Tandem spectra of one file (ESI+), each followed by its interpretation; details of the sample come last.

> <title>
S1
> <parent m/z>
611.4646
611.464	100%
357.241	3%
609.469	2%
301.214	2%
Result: Ion formula probably C37H64NaO5+. Retention 23.3 min.
Assigned peaks: m/z 611.464 precursor | m/z 357.241 C21H34NaO3+ | m/z 301.214 C18H30NaO2+

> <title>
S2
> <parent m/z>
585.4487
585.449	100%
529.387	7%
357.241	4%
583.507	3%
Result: Ion formula probably C35H62NaO5+. Confidence 0.64. Retention 23.3 min.
Assigned peaks: m/z 585.449 precursor | m/z 529.387 C31H54NaO5+ (C4H8 lost) | m/z 357.241 C21H34NaO3+

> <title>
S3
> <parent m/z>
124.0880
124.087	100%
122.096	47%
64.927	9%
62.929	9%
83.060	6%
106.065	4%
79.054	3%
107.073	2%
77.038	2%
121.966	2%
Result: Fragments with one fitting formula: 83.060 C4H7N2+, 79.054 C6H7+. Formula: undetermined. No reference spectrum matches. Retention 23.4 min.

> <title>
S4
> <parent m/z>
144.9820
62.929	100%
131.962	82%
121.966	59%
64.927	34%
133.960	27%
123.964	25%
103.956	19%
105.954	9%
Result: Likely inorganic or metal-containing ion. Confidence 0.80. Retention 23.4 min.

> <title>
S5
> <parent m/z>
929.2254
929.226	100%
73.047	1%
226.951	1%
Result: Likely siloxane background ion. Confidence 0.95. Retention 23.5 min.

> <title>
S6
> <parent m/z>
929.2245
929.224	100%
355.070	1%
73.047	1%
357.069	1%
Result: Likely siloxane background ion. Confidence 0.95. Retention 23.5 min.

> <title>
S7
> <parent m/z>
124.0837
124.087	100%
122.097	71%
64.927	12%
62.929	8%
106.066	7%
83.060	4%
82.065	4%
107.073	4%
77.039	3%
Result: Formula: undetermined. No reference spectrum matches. Retention 23.6 min.

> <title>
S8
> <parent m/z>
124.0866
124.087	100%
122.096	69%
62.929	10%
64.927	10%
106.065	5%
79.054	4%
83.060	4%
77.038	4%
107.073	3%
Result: Ion formula probably C6H10N3+. This spectrum alone may not be enough to confirm it. Retention 23.6 min.

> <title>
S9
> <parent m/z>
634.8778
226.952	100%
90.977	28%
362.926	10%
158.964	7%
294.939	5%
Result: Likely inorganic or metal-containing ion. Confidence 0.80. Retention 23.8 min.

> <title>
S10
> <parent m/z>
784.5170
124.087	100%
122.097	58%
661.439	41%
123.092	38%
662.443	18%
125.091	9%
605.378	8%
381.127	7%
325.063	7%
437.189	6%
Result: Fragments with one fitting formula: 123.092 C7H11N2+, 122.097 C8H12N+. Formula: undetermined. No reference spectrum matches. Retention 24.0 min.

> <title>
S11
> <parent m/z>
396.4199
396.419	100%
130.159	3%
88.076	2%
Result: Composition C26H54NO+; not identified further. Confidence 0.96. Retention 24.0 min.
Assigned peaks: m/z 396.419 precursor | m/z 130.159 C8H20N+ | m/z 88.076 C4H10NO+
Chance of each structure for C26H53NO [M+H]+: 0.12 N,N-dibutyloctadecanamide, CCCCCCCCCCCCCCCCCC(=O)N(CCCC)CCCC | 0.05 16-methyl-N-octylheptadecanamide, CCCCCCCCNC(=O)CCCCCCCCCCCCCCC(C)C | 0.83 none of these

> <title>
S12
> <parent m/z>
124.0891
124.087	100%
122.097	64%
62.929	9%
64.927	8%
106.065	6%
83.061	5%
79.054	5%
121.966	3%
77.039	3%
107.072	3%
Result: Fragments with one fitting formula: 83.061 C4H7N2+, 79.054 C6H7+. Formula: undetermined. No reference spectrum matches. Retention 24.1 min.

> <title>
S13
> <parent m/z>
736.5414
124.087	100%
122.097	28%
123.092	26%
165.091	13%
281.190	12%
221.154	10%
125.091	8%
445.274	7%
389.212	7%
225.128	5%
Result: Fragments with one fitting formula: 124.087 C6H10N3+, 123.092 C7H11N2+, 122.097 C8H12N+. Ranked ion formulas (unconfirmed): C48H70N3O3+, score 0.10. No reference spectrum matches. Retention 24.2 min.

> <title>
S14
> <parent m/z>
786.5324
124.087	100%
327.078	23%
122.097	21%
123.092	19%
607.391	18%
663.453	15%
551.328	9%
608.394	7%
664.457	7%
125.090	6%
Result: Fragments with one fitting formula: 124.087 C6H10N3+, 123.092 C7H11N2+, 122.097 C8H12N+. Formula: undetermined. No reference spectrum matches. Retention 24.3 min.

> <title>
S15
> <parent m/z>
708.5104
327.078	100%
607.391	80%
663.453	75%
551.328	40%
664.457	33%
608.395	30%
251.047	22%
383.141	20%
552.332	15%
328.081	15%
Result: Neutral losses: C2H7N to 663.453. Ranked ion formulas (unconfirmed): C37H76NO7P2+, score 0.43. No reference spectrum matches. Retention 24.3 min.

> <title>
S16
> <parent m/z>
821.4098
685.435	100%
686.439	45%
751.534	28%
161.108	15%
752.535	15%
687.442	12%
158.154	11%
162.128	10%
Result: Fragments with one fitting formula: 162.128 C11H16N+, 161.108 C10H13N2+, 158.154 C9H20NO+. Formula: undetermined. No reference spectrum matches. Retention 24.3 min.

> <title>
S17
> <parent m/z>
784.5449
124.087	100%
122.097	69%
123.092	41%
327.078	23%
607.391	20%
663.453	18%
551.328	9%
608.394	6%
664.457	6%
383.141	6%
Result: Fragments with one fitting formula: 124.087 C6H10N3+, 123.092 C7H11N2+, 122.097 C8H12N+. Formula: undetermined. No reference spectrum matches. Retention 24.4 min.

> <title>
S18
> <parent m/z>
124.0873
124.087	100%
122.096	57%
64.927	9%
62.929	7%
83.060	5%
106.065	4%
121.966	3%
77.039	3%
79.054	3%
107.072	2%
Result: Ion formula probably C6H10N3+. Retention 24.4 min.

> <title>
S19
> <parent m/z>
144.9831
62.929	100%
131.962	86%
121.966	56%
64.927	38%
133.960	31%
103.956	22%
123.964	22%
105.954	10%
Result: Likely inorganic or metal-containing ion. Confidence 0.80. Retention 24.5 min.

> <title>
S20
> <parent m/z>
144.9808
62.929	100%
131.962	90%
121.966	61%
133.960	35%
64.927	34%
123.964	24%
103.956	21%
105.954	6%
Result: Likely inorganic or metal-containing ion. Confidence 0.80. Retention 24.6 min.

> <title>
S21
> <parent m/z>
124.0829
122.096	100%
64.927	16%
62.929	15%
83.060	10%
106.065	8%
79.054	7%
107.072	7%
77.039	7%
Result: Formula: undetermined. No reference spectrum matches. Retention 24.7 min.

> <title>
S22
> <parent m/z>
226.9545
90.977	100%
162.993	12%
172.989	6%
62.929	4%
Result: Likely inorganic or metal-containing ion. Confidence 0.80. Retention 24.7 min.

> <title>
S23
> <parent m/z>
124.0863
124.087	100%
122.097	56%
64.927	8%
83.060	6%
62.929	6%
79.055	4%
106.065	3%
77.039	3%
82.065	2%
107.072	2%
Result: Ion formula probably C6H10N3+. This spectrum alone may not be enough to confirm it. Retention 25.0 min.

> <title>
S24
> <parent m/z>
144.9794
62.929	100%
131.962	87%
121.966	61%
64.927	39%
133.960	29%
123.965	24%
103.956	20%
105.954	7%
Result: Likely inorganic or metal-containing ion. Confidence 0.80. Retention 25.0 min.

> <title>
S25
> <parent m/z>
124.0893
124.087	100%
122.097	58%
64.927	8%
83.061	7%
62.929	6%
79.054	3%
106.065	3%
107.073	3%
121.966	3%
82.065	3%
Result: Fragments with one fitting formula: 79.054 C6H7+. Formula: undetermined. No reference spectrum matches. Retention 25.1 min.

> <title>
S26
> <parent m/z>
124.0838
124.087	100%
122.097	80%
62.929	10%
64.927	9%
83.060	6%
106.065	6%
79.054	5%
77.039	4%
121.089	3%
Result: Formula: undetermined. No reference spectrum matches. Retention 25.2 min.

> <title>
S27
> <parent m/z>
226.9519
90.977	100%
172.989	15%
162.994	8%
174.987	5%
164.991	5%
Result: Reads as salt cluster ion (C3H3O6Na4+). Confidence 0.95. Retention 25.2 min.

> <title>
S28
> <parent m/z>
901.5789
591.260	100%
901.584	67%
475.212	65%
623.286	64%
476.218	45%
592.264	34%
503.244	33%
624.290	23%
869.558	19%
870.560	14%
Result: Ion formula probably C56H77N4O6+. Confidence 0.53. Retention 25.5 min.
Assigned peaks: m/z 901.584 precursor | m/z 869.558 C55H73N4O5+ (CH4O lost) | m/z 623.286 C36H39N4O6+ | m/z 591.260 C35H35N4O5+ | m/z 476.218 C27H30N3O5+
Chance of each structure for C56H76N4O6 [M+H]+: 0.08 C=CC1=C(C)C2=NC1=CC1=NC(=CC3=C(C)C4=C(O)C(OC)(C(=O)OC)C(=C5NC(=C2)C(C)C5CCC(=O)OCC=C(C)CCCC(C)CCCC(C)CCCC(C)C)C4=N3)C(CC)=C1C | 0.05 CCC1=C(C)C2=NC1=CC1=C(C)C3=C(O)C(C(=O)OC)C(=C4NC(=CC5=NC(=C2)C(C(C)=O)=C5C)C(C)C4CCC(=O)OCCC=C(C)CCCC(C)CCCC(C)CCCC(C)C)C3=N1 | 0.87 none of these

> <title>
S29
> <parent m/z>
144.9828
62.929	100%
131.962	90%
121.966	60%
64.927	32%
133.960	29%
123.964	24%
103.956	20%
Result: Likely inorganic or metal-containing ion. Confidence 0.80. Retention 25.6 min.

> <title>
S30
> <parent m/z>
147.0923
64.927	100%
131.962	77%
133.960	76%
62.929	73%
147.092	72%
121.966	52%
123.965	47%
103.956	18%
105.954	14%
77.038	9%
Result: Likely inorganic or metal-containing ion. Confidence 0.80. Retention 25.6 min.

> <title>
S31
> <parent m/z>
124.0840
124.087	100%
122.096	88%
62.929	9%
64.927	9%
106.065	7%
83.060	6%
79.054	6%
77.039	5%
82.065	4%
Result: Formula: undetermined. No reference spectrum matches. Retention 25.7 min.

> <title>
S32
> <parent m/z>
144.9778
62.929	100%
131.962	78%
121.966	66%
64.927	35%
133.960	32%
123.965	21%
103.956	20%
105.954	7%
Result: Likely inorganic or metal-containing ion. Confidence 0.80. Retention 25.7 min.

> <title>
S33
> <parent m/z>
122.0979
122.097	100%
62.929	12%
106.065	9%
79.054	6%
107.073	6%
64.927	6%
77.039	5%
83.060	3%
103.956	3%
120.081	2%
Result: C8H12N+; most likely C8H11N as [M+H]+. No structure assigned. Class: Benzene and substituted derivatives. Confidence 0.90. Retention 25.7 min.
Assigned peaks: m/z 122.097 precursor | m/z 107.073 C7H9N+• | m/z 106.065 C7H8N+ (CH4 lost) | m/z 79.054 C6H7+ (C2H5N lost) | m/z 77.039 C6H5+ (C2H7N lost)
Chance of each structure for C8H11N [M+H]+: 0.17 2,5-Xylidine, Cc1ccc(C)c(N)c1 | 0.11 3,5-Xylidine, Cc1cc(C)cc(N)c1 | 0.09 2,3-Xylidine, Cc1cccc(N)c1C | 0.08 N,N-Dimethylaniline, CN(C)c1ccccc1 | 0.07 2,4-Dimethylaniline, Cc1ccc(N)c(C)c1 | 0.48 none of these

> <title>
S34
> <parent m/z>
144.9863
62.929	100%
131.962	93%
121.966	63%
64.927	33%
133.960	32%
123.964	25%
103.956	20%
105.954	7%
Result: Likely inorganic or metal-containing ion. Confidence 0.80. Retention 25.7 min.

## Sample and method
Organism: Pseudo-nitzschia multistriata
Instrument: Bruker Daltonics maXis series
Medium: artificial sea water
Material: cell pellet endo-metabolites
Title: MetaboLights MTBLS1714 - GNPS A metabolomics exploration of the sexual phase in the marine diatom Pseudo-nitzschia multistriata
